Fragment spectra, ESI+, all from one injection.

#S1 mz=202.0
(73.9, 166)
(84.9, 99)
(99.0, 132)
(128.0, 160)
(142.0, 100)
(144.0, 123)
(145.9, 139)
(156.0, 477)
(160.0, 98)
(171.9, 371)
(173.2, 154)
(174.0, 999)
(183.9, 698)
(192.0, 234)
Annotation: Likely inorganic or metal-containing ion. RT 148 s.

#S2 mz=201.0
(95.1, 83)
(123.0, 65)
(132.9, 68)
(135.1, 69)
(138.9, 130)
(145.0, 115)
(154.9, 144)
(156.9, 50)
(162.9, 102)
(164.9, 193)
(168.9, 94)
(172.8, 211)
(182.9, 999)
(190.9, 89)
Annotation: Likely inorganic or metal-containing ion. RT 148 s.

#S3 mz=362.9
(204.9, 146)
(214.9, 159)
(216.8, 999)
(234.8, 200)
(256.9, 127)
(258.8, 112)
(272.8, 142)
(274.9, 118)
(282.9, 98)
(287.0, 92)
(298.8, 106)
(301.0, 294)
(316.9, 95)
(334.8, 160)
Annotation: Likely inorganic or metal-containing ion. RT 149 s.

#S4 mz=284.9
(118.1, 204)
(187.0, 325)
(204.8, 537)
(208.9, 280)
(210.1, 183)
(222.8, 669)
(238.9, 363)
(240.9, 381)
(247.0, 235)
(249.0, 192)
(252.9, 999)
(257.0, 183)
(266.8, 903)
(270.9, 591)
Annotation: Likely inorganic or metal-containing ion. RT 150 s.

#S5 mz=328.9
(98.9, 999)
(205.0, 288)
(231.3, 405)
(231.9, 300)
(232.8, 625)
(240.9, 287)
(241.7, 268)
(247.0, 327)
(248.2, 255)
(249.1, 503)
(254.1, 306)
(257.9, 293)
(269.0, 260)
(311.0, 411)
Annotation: Likely inorganic or metal-containing ion. RT 151 s.

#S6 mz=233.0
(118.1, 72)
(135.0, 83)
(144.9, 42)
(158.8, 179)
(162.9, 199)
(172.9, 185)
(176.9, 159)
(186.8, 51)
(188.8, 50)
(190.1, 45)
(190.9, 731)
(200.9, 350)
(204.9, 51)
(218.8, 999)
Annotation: Likely inorganic or metal-containing ion. RT 151 s.

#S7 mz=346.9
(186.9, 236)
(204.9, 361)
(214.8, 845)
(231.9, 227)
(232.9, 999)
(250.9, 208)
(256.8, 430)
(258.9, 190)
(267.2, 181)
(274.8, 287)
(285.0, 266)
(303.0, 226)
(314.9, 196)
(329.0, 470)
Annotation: Likely inorganic or metal-containing ion. RT 151 s.

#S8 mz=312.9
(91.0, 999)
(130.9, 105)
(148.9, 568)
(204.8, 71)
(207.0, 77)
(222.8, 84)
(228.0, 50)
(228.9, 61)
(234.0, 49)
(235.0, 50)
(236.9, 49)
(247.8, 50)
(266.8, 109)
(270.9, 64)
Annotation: Likely inorganic or metal-containing ion. RT 152 s.

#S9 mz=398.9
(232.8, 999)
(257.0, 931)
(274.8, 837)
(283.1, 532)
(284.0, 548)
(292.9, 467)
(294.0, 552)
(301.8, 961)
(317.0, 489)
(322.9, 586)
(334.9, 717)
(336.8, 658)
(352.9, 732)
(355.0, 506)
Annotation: Likely inorganic or metal-containing ion. RT 152 s.

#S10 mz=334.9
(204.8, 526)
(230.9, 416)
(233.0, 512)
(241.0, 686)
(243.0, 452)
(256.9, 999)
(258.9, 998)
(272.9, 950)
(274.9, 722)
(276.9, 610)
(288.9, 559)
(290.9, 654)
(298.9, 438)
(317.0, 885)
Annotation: Likely inorganic or metal-containing ion. RT 152 s.

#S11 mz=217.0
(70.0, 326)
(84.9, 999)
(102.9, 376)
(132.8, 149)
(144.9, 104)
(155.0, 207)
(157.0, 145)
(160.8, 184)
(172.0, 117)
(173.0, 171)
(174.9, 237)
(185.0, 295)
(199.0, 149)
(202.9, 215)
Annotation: Likely inorganic or metal-containing ion. RT 153 s.

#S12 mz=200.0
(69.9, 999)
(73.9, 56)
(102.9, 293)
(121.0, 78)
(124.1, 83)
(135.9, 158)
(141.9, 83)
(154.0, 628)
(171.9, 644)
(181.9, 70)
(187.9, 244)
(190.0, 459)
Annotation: Likely inorganic or metal-containing ion. RT 153 s.

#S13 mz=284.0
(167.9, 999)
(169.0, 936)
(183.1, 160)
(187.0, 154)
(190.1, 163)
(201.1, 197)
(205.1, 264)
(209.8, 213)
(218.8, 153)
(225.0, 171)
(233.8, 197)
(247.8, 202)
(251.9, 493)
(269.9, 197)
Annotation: Likely inorganic or metal-containing ion. RT 154 s.

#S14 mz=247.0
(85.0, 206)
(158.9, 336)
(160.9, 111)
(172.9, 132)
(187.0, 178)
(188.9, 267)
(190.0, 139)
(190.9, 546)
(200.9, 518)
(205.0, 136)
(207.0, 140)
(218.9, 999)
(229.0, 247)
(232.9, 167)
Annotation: Likely inorganic or metal-containing ion. RT 154 s.

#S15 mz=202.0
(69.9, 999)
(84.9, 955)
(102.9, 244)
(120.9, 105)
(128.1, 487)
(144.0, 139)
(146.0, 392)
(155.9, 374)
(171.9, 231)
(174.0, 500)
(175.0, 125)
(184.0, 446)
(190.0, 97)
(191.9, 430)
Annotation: Likely inorganic or metal-containing ion. RT 156 s.

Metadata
Source given for the study: grassland soil
Mass spectrometer: Orbitrap Fusion
Preparation in this study: Soil extracted with water; analysed by LC-MS on an Orbitrap Fusion.
Study design: Water extract of grassland soil from a prairie biological station was analysed by LC-MS as a tutorial dataset.
Extract: water
Material: soil
Method: Orbitrap Fusion
Setting: prairie grassland
Project: Konza Prairie soil LCMS analysis
Repository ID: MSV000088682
